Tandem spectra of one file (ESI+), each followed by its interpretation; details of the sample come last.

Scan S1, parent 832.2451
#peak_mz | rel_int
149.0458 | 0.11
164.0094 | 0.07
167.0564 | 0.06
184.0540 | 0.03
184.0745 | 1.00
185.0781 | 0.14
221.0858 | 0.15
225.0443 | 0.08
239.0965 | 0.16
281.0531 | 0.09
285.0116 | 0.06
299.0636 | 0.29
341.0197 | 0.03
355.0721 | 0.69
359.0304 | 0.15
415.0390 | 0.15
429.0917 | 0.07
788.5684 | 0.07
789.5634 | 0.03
Likely siloxane background ion. Estimated probability 0.95. Eluted at 23.8 min.

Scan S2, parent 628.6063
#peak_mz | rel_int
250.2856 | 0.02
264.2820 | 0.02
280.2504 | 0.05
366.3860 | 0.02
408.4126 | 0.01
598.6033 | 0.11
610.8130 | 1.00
Composition C42H78NO2+; not identified further. This scan alone may not settle the call. Some main peaks are unassigned, so the spectrum may be mixed. Eluted at 23.8 min.

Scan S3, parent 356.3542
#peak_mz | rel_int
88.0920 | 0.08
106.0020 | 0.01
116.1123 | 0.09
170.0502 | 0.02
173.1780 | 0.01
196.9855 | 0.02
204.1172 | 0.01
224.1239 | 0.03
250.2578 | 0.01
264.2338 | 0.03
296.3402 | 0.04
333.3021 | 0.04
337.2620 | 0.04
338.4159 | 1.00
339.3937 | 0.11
Composition C22H46NO2+; not identified further. Some main peaks are unassigned, so the spectrum may be mixed. Eluted at 23.8 min.

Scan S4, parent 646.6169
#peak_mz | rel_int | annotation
91.9810 | 0.05 | 
95.0861 | 0.07 | C7H11+
96.9788 | 0.04 | 
102.8727 | 0.05 | 
104.1345 | 0.04 | 
144.9668 | 0.04 | 
151.8972 | 0.05 | 
226.9314 | 0.05 | 
246.8518 | 0.04 | 
250.2556 | 0.23 | 
262.2546 | 1.00 | C18H32N+
280.2654 | 0.29 | C18H34NO+
297.0090 | 0.04 | 
318.3469 | 0.04 | 
394.2781 | 0.05 | 
541.6056 | 0.07 | 
605.6057 | 0.04 | 
646.6094 | 0.33 | C42H80NO3+ precursor
Likely formula C42H79NO3 ([M+H]+, ion C42H80NO3+). This scan alone may not settle the call. Estimated probability 0.88. Eluted at 23.8 min.

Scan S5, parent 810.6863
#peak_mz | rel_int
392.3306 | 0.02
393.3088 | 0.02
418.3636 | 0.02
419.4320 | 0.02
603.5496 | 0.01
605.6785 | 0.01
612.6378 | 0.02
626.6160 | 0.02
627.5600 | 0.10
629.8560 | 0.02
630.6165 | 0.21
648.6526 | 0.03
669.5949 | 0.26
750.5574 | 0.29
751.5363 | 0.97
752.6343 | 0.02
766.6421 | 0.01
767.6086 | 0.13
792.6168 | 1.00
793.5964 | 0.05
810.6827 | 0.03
Best ion formula, uncertain: C48H92NO8+. This scan alone may not settle the call. Some main peaks are unassigned, so the spectrum may be mixed. Eluted at 23.9 min.

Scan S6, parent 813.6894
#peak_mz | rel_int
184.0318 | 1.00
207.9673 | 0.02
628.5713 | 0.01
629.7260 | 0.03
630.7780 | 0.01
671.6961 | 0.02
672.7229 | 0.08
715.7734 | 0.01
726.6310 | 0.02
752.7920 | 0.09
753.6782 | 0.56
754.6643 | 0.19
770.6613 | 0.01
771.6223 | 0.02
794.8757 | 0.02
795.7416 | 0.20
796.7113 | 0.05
Likely formula C47H93N2O6P ([M+H]+, ion C47H94N2O6P+). This scan alone may not settle the call. Estimated probability 0.79. Eluted at 23.9 min.

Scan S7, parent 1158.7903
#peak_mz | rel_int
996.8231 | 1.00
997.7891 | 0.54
Best ion formula, uncertain: C60H113NNaO18+. This ion alone may not settle the call. Estimated probability 0.69. Eluted at 23.9 min.

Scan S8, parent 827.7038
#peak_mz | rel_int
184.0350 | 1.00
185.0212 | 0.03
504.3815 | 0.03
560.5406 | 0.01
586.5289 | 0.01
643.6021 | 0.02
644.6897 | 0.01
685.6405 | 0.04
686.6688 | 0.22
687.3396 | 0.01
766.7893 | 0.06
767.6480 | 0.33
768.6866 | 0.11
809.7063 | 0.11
Best ion formula, uncertain: C48H96N2O6P+. This scan alone may not settle the call. Eluted at 24.0 min.

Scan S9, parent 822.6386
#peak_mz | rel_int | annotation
95.0859 | 0.02 | 
97.1017 | 0.02 | 
109.1017 | 0.01 | 
120.9668 | 0.01 | 
121.1016 | 0.02 | 
135.1173 | 0.02 | 
146.9827 | 0.48 | C2H5NaO4P+
164.0094 | 0.05 | C2H8NNaO4P+
184.0743 | 0.06 | 
262.2553 | 0.01 | 
279.2703 | 0.03 | 
307.3019 | 0.01 | 
335.3329 | 0.07 | C23H43O+
617.5904 | 0.15 | C41H77O3+
639.5723 | 0.12 | C41H76NaO3+ (loss of C5H14NO4P)
659.5993 | 0.03 | 
681.5814 | 0.07 | 
763.5654 | 1.00 | C43H81NaO7P+ (loss of C3H9N)
779.5577 | 0.02 | 
822.6409 | 0.33 | C46H90NNaO7P+ precursor
Likely formula C46H90NO7P ([M+Na]+, ion C46H90NNaO7P+). Likely class: Glycerophospholipids. Estimated probability 0.74. Eluted at 24.0 min.

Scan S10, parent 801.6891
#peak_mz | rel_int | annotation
184.0524 | 1.00 | 
185.0811 | 0.01 | 
660.6212 | 0.05 | 
740.5180 | 0.04 | 
741.6015 | 0.17 | 
742.5912 | 0.05 | 
759.5461 | 0.03 | 
783.6772 | 0.16 | C46H92N2O5P+ (loss of H2O)
Probably SM 41:1;O2, C46H93N2O6P, as [M+H]+. This scan alone may not settle the call. Estimated probability 0.78. Eluted at 24.1 min.

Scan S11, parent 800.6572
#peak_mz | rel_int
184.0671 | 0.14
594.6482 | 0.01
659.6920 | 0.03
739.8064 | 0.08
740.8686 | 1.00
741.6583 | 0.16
Best ion formula, uncertain: C46H91NO7P+. This scan alone may not settle the call. Some main peaks are unassigned, so the spectrum may be mixed. Eluted at 24.1 min.

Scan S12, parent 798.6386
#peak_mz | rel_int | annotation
95.0860 | 0.01 | 
99.1172 | 0.02 | 
109.1018 | 0.01 | 
113.1333 | 0.01 | 
127.1488 | 0.01 | 
146.9827 | 0.69 | C2H5NaO4P+
184.0742 | 0.03 | 
239.2381 | 0.02 | 
593.5905 | 0.63 | C39H77O3+
615.5723 | 0.20 | 
739.3717 | 0.01 | 
739.5657 | 1.00 | C41H81NaO7P+ (loss of C3H9N)
798.6505 | 0.10 | 
Probably PC O-36:0, C44H90NO7P, as [M+Na]+. Estimated probability 0.76. Eluted at 24.1 min.

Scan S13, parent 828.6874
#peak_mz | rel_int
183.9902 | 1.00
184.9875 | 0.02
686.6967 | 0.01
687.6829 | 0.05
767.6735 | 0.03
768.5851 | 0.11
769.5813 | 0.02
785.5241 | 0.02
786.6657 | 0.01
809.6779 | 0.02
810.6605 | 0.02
Best ion formula, uncertain: C48H95NO7P+. This scan alone may not settle the call. Eluted at 24.1 min.

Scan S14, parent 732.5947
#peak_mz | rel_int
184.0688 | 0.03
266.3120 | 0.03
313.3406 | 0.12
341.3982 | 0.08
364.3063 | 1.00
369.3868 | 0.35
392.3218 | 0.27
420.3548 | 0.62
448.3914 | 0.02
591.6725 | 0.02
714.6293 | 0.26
Best ion formula, uncertain: C41H83NO7P+. This scan alone may not settle the call. Eluted at 24.2 min.

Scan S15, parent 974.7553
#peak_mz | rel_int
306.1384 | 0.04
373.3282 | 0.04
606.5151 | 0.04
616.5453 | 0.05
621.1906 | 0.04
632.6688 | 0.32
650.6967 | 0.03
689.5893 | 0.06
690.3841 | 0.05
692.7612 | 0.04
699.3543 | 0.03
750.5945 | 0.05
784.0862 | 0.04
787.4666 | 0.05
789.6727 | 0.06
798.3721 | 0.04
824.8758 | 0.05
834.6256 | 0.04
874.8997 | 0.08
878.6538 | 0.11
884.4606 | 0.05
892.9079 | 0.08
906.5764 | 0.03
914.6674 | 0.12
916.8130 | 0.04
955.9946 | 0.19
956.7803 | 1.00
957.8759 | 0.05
Best ion formula, uncertain: C54H104NO13+. This scan alone may not settle the call. Some main peaks are unassigned, so the spectrum may be mixed. Eluted at 24.2 min.

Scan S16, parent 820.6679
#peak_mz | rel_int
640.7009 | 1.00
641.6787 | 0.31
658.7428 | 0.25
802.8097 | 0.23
Best ion formula, uncertain: C47H91NNaO8+. This ion alone may not settle the call. Eluted at 24.2 min.

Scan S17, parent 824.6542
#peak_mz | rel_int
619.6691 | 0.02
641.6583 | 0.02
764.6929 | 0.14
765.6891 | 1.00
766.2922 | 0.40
Best ion formula, uncertain: C46H92NNaO7P+. This ion alone may not settle the call. Eluted at 24.2 min.

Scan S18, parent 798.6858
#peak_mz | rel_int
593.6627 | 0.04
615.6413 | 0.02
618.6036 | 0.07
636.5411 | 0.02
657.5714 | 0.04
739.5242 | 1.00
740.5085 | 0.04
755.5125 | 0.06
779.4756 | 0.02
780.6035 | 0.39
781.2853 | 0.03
Best ion formula, uncertain: C47H92NO8+. Some main peaks are unassigned, so the spectrum may be mixed. Eluted at 24.3 min.

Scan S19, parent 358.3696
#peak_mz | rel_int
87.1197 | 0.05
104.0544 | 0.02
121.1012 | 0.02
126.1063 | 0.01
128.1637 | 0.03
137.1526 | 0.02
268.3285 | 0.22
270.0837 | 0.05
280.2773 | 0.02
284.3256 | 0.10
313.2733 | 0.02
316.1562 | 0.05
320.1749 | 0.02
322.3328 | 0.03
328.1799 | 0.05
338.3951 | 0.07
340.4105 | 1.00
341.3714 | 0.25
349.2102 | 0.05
Best ion formula, uncertain: C22H48NO2+. Eluted at 24.3 min.

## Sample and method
Sample origin: Homo sapiens
Acquired on: LTQ Orbitrap Velos
Preparation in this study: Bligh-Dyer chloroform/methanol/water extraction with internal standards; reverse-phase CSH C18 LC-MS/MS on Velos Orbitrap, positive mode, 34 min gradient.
Sample metadata: time: 48 h; strain: HEK293T; treatment: viral protein NSP10 plasmid; material: cells
Dataset: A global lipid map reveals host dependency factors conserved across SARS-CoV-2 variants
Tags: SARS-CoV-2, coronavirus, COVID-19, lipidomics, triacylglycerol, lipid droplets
